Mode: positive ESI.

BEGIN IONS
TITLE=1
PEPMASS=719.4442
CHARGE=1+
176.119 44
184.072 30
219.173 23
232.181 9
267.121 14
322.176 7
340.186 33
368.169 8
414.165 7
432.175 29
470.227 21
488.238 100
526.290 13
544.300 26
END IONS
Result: Tentative formulas, best first: C39H63N2O10+ 0.11. tR 21.9 min.

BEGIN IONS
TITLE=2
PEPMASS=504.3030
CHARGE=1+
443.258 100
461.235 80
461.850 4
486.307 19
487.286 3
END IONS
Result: Tentative composition C23H48NNaO7P+. A better scan would help confirm this. Some main peaks are unassigned, so the spectrum may be mixed. tR 22.0 min.

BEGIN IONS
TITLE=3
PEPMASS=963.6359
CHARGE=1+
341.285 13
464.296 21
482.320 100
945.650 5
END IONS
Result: Composition C46H97N2O14P2+; not identified further. A better scan would help confirm this. Estimated probability 0.93. tR 22.0 min.

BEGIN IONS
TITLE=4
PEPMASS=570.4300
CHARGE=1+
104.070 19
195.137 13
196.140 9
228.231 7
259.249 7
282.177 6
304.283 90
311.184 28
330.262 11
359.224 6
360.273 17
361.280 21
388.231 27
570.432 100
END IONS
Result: By mass alone: 104.070 C4H10NO2+. tR 22.1 min.

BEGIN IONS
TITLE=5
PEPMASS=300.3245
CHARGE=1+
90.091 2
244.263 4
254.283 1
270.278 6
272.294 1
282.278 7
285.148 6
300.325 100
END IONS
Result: Tentative composition C19H42NO+. A better scan would help confirm this. Estimated probability 0.88. tR 22.2 min.
Peak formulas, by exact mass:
- 300.325 = C19H42NO+ (precursor)
- 272.294 = C17H38NO+ loss of C2H4
- 270.278 = C17H36NO+ loss of C2H6
- 254.283 = C17H36N+ loss of C2H6O
- 244.263 = C15H34NO+ loss of C4H8
- 90.091 = C4H12NO+

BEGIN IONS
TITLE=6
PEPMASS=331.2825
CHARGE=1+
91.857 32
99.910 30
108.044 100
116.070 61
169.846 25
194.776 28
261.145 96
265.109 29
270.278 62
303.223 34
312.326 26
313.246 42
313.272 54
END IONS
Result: Tentative composition C19H39O4+. tR 22.2 min.

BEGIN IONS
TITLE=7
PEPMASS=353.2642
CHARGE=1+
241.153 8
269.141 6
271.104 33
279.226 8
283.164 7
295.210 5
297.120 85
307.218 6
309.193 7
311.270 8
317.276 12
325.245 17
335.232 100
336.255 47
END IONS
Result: Tentative composition C19H38NaO4+. This ion alone may not settle the call. Some main peaks are unassigned, so the spectrum may be mixed. tR 22.2 min.

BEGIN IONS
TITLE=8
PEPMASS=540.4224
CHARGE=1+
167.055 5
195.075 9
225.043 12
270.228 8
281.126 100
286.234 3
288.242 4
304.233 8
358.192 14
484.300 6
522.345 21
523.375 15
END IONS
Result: Tentative composition C31H58NO6+. A better scan would help confirm this. tR 22.3 min.

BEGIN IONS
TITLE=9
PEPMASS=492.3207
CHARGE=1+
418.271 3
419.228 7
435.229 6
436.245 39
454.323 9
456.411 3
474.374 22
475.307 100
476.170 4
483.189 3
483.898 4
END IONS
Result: Tentative composition C28H47NO4P+. This ion alone may not settle the call. Some main peaks are unassigned, so the spectrum may be mixed. tR 22.3 min.

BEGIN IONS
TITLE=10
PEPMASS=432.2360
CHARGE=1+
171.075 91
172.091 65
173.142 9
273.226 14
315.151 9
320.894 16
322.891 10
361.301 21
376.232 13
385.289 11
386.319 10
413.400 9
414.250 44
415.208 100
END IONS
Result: Tentative composition C24H34NO6+. Some main peaks are unassigned, so the spectrum may be mixed. tR 22.4 min.

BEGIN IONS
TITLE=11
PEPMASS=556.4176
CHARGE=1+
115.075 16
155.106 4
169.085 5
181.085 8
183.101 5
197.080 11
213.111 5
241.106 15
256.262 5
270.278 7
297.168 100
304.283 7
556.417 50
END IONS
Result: Tentative composition C31H58NO7+. Estimated probability 0.64. tR 22.5 min.
Peak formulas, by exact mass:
- 556.417 = C31H58NO7+ (precursor)
- 304.283 = C17H38NO3+
- 297.168 = C16H25O5+
- 270.278 = C17H36NO+
- 256.262 = C16H34NO+
- 241.106 = C12H17O5+
- 213.111 = C11H17O4+
- 197.080 = C10H13O4+
- 183.101 = C10H15O3+
- 181.085 = C10H13O3+
- 169.085 = C9H13O3+
- 155.106 = C9H15O2+
- 115.075 = C6H11O2+

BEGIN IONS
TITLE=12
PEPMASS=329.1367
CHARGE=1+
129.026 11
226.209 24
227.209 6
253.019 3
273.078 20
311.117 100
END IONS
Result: Tentative composition C19H21O5+. A better scan would help confirm this. Some main peaks are unassigned, so the spectrum may be mixed. tR 22.6 min.

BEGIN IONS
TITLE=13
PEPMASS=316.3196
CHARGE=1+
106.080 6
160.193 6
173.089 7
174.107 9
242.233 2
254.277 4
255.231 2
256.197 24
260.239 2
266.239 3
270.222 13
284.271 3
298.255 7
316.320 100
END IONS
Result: Tentative composition C19H42NO2+. tR 22.9 min.

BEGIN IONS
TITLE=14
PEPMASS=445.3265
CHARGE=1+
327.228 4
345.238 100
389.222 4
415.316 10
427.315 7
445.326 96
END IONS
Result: Losses from the precursor: CH2O to 415.316. Tentative formulas, best first: C26H46NaO4+ 0.23; C23H45N2O6+ 0.23. tR 22.9 min.

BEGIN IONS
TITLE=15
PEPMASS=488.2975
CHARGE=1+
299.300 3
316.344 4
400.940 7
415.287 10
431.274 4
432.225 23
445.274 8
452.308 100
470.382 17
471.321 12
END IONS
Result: Tentative composition C28H42NO6+. A better scan would help confirm this. Some main peaks are unassigned, so the spectrum may be mixed. tR 23.0 min.

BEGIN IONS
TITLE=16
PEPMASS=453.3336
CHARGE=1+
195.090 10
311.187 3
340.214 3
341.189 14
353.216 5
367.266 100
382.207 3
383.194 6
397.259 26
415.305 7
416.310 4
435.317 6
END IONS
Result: Tentative composition C30H45O3+. A better scan would help confirm this. tR 23.1 min.

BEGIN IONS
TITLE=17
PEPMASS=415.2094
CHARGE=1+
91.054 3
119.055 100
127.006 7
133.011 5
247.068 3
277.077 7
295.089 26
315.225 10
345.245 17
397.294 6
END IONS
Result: Tentative composition C24H31O6+. A better scan would help confirm this. tR 23.1 min.

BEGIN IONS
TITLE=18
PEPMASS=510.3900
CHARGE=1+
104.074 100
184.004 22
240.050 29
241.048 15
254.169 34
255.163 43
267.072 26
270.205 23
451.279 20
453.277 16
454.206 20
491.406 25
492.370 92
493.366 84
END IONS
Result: Tentative composition C26H57NO6P+. tR 23.2 min.

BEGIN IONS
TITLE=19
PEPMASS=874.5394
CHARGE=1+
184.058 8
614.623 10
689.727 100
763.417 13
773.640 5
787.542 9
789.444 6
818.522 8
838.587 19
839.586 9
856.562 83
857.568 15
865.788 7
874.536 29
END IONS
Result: Tentative composition C45H81NO13P+. This ion alone may not settle the call. Some main peaks are unassigned, so the spectrum may be mixed. tR 23.2 min.

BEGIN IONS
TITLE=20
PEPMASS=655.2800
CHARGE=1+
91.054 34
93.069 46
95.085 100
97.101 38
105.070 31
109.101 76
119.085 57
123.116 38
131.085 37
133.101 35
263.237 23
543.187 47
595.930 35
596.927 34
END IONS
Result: By mass alone: 133.101 C10H13+, 131.085 C10H11+, 123.116 C9H15+, 119.085 C9H11+, 109.101 C8H13+, 105.070 C8H9+, 97.101 C7H13+, 95.085 C7H11+, 93.069 C7H9+, 91.054 C7H7+. Tentative formulas, best first: C28H47O17+ 0.21. tR 23.3 min.

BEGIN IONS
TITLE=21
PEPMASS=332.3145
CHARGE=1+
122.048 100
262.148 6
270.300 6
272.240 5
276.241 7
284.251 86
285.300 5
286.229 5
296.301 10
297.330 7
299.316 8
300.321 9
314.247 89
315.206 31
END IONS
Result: Tentative composition C19H42NO3+. A better scan would help confirm this. Some main peaks are unassigned, so the spectrum may be mixed. tR 23.4 min.

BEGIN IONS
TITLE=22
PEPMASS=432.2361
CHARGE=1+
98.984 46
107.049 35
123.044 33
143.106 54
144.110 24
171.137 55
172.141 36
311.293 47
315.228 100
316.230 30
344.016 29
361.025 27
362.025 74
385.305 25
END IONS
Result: Tentative composition C24H34NO6+. This ion alone may not settle the call. Some main peaks are unassigned, so the spectrum may be mixed. tR 23.4 min.

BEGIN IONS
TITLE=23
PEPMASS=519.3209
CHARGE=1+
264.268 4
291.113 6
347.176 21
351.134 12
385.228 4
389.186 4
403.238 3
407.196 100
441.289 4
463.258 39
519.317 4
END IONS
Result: Losses from the precursor: C4H8 to 463.258. Tentative formulas, best first: C30H48O5P+ 0.47. tR 23.4 min.

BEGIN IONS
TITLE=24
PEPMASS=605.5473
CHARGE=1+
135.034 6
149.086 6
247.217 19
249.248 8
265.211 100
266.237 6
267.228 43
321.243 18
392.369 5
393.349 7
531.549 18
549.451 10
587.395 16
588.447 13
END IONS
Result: Tentative composition C39H73O4+. tR 23.5 min.

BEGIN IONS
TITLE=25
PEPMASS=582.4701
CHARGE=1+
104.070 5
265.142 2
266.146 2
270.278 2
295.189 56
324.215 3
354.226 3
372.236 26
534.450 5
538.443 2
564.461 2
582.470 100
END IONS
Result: Tentative composition C34H64NO6+. A better scan would help confirm this. Estimated probability 0.72. tR 23.5 min.
Peak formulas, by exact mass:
- 582.470 = C34H64NO6+ (precursor)
- 534.450 = C33H60NO4+ loss of CH4O2
- 372.236 = C19H34NO6+
- 354.226 = C19H32NO5+
- 324.215 = C18H30NO4+
- 295.189 = C17H27O4+
- 104.070 = C4H10NO2+

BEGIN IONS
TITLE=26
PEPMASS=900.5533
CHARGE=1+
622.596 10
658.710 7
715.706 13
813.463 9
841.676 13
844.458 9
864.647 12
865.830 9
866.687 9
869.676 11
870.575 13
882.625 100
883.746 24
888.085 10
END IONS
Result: Tentative composition C47H83NO13P+. This ion alone may not settle the call. tR 23.6 min.

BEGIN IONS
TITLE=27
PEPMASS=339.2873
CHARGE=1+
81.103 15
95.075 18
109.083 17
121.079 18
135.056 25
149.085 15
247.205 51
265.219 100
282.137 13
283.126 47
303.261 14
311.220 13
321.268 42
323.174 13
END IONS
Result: Composition C21H39O3+; not identified further. A better scan would help confirm this. Some main peaks are unassigned, so the spectrum may be mixed. tR 23.7 min.

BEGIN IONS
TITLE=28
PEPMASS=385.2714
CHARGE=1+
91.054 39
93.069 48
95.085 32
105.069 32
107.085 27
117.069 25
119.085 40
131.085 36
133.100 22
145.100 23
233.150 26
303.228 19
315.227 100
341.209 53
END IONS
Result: Composition C25H37O3+; not identified further. Estimated probability 0.94. tR 23.7 min.
Peak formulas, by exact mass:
- 341.209 = C22H29O3+ loss of C3H8
- 145.100 = C11H13+
- 133.100 = C10H13+
- 131.085 = C10H11+
- 119.085 = C9H11+
- 117.069 = C9H9+
- 107.085 = C8H11+
- 105.069 = C8H9+
- 95.085 = C7H11+
- 93.069 = C7H9+
- 91.054 = C7H7+

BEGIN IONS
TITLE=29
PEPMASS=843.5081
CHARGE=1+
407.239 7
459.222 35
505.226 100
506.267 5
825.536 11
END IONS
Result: Tentative composition C46H77NaO10P+. A better scan would help confirm this. Some main peaks are unassigned, so the spectrum may be mixed. tR 23.8 min.

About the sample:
Organism or sample type: Homo sapiens
Mass spectrometer: LTQ Orbitrap Velos
Preparation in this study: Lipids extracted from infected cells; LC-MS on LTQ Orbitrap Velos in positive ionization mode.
Dose: MOI 5
Method: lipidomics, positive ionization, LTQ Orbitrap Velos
Material: cells
Time: 36 h post-infection
Strain: 2B4
Treatment: icSARS-CoV infection
Title: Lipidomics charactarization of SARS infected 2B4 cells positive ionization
